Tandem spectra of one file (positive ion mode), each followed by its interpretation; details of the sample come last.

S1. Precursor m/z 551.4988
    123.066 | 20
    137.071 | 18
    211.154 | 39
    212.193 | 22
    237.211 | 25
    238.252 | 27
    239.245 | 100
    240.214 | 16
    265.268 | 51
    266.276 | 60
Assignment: Ion formula probably C35H67O4+. A better scan would help confirm this. Retention time: 4230 s.

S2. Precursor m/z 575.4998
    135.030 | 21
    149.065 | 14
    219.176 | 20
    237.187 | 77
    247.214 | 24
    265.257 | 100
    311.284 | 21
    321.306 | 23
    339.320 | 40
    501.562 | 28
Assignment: Ion formula probably C37H67O4+. A better scan would help confirm this. Some main peaks are unassigned, so the spectrum may be mixed. Retention time: 4233 s.

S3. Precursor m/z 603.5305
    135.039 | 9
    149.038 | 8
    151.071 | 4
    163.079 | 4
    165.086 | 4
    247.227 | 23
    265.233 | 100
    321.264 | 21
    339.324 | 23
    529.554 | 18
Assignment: Ion formula probably C39H71O4+. Retention time: 4234 s.

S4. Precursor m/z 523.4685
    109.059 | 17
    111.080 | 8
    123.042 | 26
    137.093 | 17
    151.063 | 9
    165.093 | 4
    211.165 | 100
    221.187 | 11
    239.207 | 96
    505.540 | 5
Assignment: Ion formula C33H63O4+; adduct and structure open. A better scan would help confirm this. Retention time: 4236 s.

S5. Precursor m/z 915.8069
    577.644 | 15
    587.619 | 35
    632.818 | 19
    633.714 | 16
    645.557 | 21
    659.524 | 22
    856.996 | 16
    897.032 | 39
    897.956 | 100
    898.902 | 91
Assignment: Ion formula probably C57H107N2O6+. This ion alone may not settle the call. Retention time: 4240 s.

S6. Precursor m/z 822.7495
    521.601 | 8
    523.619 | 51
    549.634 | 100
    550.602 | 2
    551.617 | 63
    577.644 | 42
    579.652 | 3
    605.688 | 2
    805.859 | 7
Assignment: Ion formula probably C51H100NO6+. A better scan would help confirm this. Retention time: 4244 s.

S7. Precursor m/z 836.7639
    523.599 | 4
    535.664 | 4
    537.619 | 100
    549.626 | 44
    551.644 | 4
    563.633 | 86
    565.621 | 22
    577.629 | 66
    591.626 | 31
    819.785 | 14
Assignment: Ion formula C52H102NO6+; adduct and structure open. A better scan would help confirm this. Retention time: 4244 s.

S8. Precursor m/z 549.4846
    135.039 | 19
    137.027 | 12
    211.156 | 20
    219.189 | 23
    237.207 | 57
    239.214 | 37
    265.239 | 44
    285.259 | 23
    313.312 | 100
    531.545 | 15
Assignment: Ion formula C35H65O4+; adduct and structure open. A better scan would help confirm this. Retention time: 4245 s.

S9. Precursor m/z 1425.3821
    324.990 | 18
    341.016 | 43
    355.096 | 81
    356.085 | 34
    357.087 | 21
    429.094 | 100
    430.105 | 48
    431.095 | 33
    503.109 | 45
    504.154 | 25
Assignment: Reads as siloxane background ion. A better scan would help confirm this. Estimated probability 0.93. Retention time: 4245 s.

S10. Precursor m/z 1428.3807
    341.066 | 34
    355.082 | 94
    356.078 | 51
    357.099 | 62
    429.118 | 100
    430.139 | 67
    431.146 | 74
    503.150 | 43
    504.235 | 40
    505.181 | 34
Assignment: Reads as siloxane background ion. A better scan would help confirm this. Estimated probability 0.93. Retention time: 4248 s.

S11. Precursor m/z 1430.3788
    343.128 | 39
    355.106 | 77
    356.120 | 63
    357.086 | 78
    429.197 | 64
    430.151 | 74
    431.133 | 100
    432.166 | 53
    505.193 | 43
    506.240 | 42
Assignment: Reads as siloxane background ion. A better scan would help confirm this. Estimated probability 0.93. Retention time: 4248 s.

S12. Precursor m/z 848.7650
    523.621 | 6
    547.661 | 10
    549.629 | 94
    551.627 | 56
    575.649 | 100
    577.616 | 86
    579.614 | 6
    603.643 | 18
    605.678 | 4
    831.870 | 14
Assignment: Ion formula probably C53H102NO6+. Estimated probability 0.64. Retention time: 4250 s.
Peak formulas, by exact mass: 603.643 C42H83O+; 575.649 C41H83+

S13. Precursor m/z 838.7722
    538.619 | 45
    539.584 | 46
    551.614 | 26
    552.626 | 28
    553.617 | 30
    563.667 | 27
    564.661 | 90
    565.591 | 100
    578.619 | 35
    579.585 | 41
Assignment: Ion formula probably C52H102NO6+. The selected precursor is its M+2 isotope peak. Retention time: 4253 s.

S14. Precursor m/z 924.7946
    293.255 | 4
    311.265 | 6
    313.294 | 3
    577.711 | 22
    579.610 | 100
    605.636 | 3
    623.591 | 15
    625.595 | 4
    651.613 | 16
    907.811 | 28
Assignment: Ion formula probably C59H106NO6+. Retention time: 4255 s.

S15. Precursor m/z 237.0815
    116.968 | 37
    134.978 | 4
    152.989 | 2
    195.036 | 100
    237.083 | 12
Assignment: Reads as calcium adduct ion (CaC8H21O3S+). Estimated probability 0.93. Retention time: 4256 s.

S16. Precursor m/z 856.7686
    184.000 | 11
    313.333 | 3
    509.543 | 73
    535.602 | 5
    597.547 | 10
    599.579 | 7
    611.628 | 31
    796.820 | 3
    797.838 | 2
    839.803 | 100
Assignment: Ion formula probably C55H102NO5+. A better scan would help confirm this. Retention time: 4258 s.

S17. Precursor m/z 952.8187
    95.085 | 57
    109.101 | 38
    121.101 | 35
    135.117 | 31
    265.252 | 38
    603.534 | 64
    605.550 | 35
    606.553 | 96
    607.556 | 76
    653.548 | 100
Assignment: Fragments with one fitting formula: 135.117 C10H15+, 121.101 C9H13+, 109.101 C8H13+, 95.085 C7H11+. Retention time: 4259 s.

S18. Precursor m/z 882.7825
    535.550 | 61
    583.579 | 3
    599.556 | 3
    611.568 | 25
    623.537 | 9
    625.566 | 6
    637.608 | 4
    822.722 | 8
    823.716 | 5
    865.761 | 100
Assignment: Ion formula probably C57H104NO5+. A better scan would help confirm this. Estimated probability 0.75. Retention time: 4260 s.
Peak formulas, by exact mass: 865.761 C57H101O5+ (loss of NH3); 823.716 C54H95O5+ (loss of C3H9N); 623.537 C42H71O3+

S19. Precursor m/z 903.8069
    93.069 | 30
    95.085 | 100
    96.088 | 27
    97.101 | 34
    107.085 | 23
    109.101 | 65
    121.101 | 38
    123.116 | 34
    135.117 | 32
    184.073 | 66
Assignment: Fragments with one fitting formula: 135.117 C10H15+, 123.116 C9H15+, 121.101 C9H13+, 109.101 C8H13+, 107.085 C8H11+, 97.101 C7H13+, 95.085 C7H11+, 93.069 C7H9+. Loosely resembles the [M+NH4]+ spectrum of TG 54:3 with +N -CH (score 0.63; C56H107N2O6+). Retention time: 4260 s.

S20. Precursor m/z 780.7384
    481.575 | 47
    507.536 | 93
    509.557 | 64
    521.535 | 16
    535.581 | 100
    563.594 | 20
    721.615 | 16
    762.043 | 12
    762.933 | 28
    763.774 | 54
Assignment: Ion formula probably C49H98NO5+. Retention time: 4263 s.

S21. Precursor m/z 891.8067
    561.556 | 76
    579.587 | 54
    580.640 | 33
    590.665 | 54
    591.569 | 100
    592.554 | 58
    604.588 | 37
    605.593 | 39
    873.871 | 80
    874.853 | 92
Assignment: Ion formula probably C55H107N2O6+. This ion alone may not settle the call. Retention time: 4271 s.

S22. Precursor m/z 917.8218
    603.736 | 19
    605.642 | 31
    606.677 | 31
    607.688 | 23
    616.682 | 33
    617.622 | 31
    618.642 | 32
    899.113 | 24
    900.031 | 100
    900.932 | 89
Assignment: Ion formula probably C57H109N2O6+. A better scan would help confirm this. Retention time: 4272 s.

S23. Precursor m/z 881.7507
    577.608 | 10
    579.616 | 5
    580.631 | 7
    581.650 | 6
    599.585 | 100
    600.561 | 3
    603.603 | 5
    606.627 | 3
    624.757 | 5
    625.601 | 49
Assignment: Ion formula C55H102NaO6+; adduct and structure open. A better scan would help confirm this. Retention time: 4273 s.

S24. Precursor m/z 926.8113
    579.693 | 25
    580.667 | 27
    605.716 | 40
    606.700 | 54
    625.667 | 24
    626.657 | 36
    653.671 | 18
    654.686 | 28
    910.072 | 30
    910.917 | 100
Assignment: Ion formula probably C59H108NO6+. Retention time: 4274 s.

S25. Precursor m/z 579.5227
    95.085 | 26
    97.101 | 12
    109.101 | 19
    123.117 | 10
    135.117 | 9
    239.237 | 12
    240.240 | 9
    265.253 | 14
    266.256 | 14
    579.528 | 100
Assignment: Fragments with one fitting formula: 135.117 C10H15+, 123.117 C9H15+, 109.101 C8H13+, 97.101 C7H13+, 95.085 C7H11+. Retention time: 4278 s.

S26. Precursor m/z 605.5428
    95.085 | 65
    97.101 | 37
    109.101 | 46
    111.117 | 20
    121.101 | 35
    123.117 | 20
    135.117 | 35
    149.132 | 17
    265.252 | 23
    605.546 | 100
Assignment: Fragments with one fitting formula: 149.132 C11H17+, 135.117 C10H15+, 123.117 C9H15+, 121.101 C9H13+, 111.117 C8H15+, 109.101 C8H13+, 97.101 C7H13+, 95.085 C7H11+. Retention time: 4278 s.

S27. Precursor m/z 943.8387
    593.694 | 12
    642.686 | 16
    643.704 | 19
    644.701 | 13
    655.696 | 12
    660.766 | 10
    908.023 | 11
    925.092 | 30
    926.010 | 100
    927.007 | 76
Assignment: Ion formula probably C59H111N2O6+. This ion alone may not settle the call. Retention time: 4281 s.

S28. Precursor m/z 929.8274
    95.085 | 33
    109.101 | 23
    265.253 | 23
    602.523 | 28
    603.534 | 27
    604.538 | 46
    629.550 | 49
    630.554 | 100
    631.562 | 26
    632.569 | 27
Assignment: Ion formula probably C59H110NO6+. The selected precursor is its M+1 isotope peak. Estimated probability 0.68. Retention time: 4285 s.

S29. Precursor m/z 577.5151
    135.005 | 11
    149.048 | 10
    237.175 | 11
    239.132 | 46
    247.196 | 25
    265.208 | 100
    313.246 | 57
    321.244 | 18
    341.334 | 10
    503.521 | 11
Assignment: Ion formula C37H69O4+; adduct and structure open. A better scan would help confirm this. Retention time: 4290 s.

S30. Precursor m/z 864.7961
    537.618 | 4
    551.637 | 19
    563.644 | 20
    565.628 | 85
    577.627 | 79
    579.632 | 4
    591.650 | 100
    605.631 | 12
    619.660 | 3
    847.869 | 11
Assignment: Ion formula probably C54H106NO6+. A better scan would help confirm this. Estimated probability 0.70. Retention time: 4291 s.
Peak formulas, by exact mass: 577.627 C40H81O+; 565.628 C39H81O+

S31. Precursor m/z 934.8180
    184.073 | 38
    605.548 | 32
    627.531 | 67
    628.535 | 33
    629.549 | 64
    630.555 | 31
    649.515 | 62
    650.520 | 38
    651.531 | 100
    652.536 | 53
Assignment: Unassigned. Retention time: 4292 s.

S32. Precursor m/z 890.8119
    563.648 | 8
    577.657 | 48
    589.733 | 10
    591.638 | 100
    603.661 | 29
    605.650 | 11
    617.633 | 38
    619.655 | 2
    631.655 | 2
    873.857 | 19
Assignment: Ion formula probably C56H108NO6+. Retention time: 4295 s.

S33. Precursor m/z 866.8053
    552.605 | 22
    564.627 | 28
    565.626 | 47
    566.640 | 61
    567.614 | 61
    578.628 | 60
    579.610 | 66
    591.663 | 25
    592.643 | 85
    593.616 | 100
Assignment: Ion formula probably C54H106NO6+. The selected precursor is its M+2 isotope peak. Retention time: 4296 s.

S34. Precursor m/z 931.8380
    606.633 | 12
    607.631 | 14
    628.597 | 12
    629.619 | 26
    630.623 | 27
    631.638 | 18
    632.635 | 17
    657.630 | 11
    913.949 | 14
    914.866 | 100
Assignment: Ion formula probably C58H111N2O6+. This ion alone may not settle the call. Retention time: 4301 s.

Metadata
Species: Homo sapiens
Instrument: LTQ Orbitrap Velos
Treatment: mock infection
Time: 18 hours
Method: lipidomics, positive mode
Material: Calu-3 2B4 cells
Data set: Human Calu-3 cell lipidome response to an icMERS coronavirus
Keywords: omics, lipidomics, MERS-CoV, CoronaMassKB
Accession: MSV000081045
